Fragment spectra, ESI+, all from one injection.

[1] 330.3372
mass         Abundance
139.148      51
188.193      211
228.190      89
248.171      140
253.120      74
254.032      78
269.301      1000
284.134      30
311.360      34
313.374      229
Best ion formula, uncertain: C20H44NO2+. Some main peaks are unassigned, so the spectrum may be mixed. tR 11.2 min.

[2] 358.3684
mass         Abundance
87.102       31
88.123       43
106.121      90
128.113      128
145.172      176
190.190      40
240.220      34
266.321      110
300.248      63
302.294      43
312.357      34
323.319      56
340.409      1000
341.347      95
Best ion formula, uncertain: C22H48NO2+. tR 11.2 min.

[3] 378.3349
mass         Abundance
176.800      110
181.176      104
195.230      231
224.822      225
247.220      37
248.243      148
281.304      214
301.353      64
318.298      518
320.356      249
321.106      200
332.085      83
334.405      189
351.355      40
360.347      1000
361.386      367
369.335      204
Composition C22H45NNaO2+; not identified further. Another ion of the same compound would help confirm this. Some main peaks are unassigned, so the spectrum may be mixed. tR 11.3 min.

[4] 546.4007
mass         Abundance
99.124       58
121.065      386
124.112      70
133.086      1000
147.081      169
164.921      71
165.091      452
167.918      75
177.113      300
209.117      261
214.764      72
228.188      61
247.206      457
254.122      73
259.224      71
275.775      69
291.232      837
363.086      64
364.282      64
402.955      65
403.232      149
Tentatively CCCCCCCCCc1ccc(OCCOCCOCCOCCOCCOCCOCCO)cc1 or a related isomer (C29H52O8, [M+NH4]+). Estimated probability 0.51. tR 11.4 min.
Structure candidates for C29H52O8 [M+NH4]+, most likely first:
- CCCCCCCCCc1ccc(OCCOCCOCCOCCOCCOCCOCCO)cc1 21%
- CCCCCCC(C)(C)c1ccc(OCCOCCOCCOCCOCCOCCOCCO)cc1 17%
- none of these 62%
Peaks:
- 403.232: C20H35O8+
- 291.232: C19H31O2+
- 247.206: C17H27O+
- 209.117: C12H17O3+
- 165.091: C10H13O2+
- 147.081: C10H11O+
- 121.065: C8H9O+

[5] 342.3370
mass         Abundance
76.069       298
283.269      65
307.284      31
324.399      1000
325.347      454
Best ion formula, uncertain: C21H44NO2+. Some main peaks are unassigned, so the spectrum may be mixed. tR 11.4 min.

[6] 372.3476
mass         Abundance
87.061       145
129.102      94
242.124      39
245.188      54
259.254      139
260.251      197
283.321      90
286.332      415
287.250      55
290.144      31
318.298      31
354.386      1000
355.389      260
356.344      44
Best ion formula, uncertain: C22H46NO3+. Some main peaks are unassigned, so the spectrum may be mixed. tR 11.5 min.

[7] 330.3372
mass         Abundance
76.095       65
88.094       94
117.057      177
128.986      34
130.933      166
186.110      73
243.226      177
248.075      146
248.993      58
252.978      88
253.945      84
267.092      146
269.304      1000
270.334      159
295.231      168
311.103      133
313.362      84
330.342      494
Composition C20H44NO2+; not identified further. This scan alone may not settle the call. Some main peaks are unassigned, so the spectrum may be mixed. tR 11.5 min.

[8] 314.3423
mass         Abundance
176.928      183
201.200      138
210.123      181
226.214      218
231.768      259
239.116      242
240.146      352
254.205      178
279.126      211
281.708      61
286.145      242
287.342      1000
Best ion formula, uncertain: C20H44NO+. This scan alone may not settle the call. Some main peaks are unassigned, so the spectrum may be mixed. tR 11.5 min.

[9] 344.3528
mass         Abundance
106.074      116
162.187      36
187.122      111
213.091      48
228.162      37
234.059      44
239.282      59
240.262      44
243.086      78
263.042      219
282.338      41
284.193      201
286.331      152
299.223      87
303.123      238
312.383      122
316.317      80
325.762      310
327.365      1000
Best ion formula, uncertain: C21H46NO2+. Some main peaks are unassigned, so the spectrum may be mixed. tR 11.5 min.

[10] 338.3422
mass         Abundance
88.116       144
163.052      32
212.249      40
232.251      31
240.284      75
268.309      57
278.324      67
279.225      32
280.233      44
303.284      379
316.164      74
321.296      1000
Best ion formula, uncertain: C22H44NO+. Another ion of the same compound would help confirm this. Some main peaks are unassigned, so the spectrum may be mixed. tR 11.6 min.

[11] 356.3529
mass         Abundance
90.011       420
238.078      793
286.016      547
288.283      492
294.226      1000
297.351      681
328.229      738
Best ion formula, uncertain: C22H46NO2+. Some main peaks are unassigned, so the spectrum may be mixed. tR 11.6 min.

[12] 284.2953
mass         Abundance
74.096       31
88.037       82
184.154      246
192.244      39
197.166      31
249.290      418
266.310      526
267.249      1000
Best ion formula, uncertain: C18H38NO+. Some main peaks are unassigned, so the spectrum may be mixed. tR 11.6 min.

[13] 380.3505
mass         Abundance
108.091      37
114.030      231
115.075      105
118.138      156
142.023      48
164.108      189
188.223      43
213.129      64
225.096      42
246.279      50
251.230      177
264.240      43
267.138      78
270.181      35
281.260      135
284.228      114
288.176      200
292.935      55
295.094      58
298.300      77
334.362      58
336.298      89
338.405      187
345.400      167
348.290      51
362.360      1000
Best ion formula, uncertain: C22H47NNaO2+. Another ion of the same compound would help confirm this. Some main peaks are unassigned, so the spectrum may be mixed. tR 11.6 min.

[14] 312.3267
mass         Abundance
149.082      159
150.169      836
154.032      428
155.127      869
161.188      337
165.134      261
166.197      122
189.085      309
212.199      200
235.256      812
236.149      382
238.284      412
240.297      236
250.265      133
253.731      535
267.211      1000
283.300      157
Best ion formula, uncertain: C20H42NO+. This scan alone may not settle the call. Some main peaks are unassigned, so the spectrum may be mixed. tR 11.6 min.

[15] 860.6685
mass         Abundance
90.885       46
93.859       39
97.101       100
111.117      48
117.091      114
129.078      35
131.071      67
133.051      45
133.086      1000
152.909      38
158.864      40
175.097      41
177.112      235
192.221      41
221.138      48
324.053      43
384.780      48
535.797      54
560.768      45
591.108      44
Tentatively CCCCCCCCCCCCCCCCCCOCCOCCOCCOCCOCCOCCOCCOCCOCCOCCOCCOCCOCCO or a related isomer (C44H90O14, [M+NH4]+). Estimated probability 0.52. tR 11.7 min.
Structure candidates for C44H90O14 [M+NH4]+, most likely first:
- CCCCCCCCCCCCCCCCCCOCCOCCOCCOCCOCCOCCOCCOCCOCCOCCOCCOCCOCCO 52%
- none of these 48%
Peaks:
- 221.138: C10H21O5+
- 177.112: C8H17O4+
- 175.097: C8H15O4+
- 133.086: C6H13O3+
- 133.051: C5H9O4+
- 131.071: C6H11O3+
- 117.091: C6H13O2+
- 111.117: C8H15+
- 97.101: C7H13+

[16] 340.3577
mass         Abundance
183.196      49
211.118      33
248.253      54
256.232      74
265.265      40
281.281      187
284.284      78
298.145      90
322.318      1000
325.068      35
Best ion formula, uncertain: C22H46NO+. Another ion of the same compound would help confirm this. Some main peaks are unassigned, so the spectrum may be mixed. tR 11.7 min.

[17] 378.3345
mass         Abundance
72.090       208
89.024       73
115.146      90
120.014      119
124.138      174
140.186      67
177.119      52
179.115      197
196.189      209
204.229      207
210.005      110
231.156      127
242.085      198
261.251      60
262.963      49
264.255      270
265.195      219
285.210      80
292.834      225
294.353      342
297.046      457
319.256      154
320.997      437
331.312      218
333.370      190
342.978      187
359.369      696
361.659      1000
Best ion formula, uncertain: C22H45NNaO2+. Another ion of the same compound would help confirm this. Some main peaks are unassigned, so the spectrum may be mixed. tR 11.7 min.

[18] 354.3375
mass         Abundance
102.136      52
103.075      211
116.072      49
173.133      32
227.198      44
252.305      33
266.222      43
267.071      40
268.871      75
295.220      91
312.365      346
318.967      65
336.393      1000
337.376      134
Best ion formula, uncertain: C22H44NO2+. This scan alone may not settle the call. Some main peaks are unassigned, so the spectrum may be mixed. tR 11.8 min.

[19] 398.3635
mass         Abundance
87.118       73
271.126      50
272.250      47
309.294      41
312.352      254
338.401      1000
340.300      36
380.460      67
Best ion formula, uncertain: C24H48NO3+. This scan alone may not settle the call. Some main peaks are unassigned, so the spectrum may be mixed. tR 11.8 min.

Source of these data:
Species: Homo sapiens
MS platform: LTQ Orbitrap Velos
Sample: material: cells; time: 48 h; treatment: empty vector control (PLVX); strain: HEK293T
Study: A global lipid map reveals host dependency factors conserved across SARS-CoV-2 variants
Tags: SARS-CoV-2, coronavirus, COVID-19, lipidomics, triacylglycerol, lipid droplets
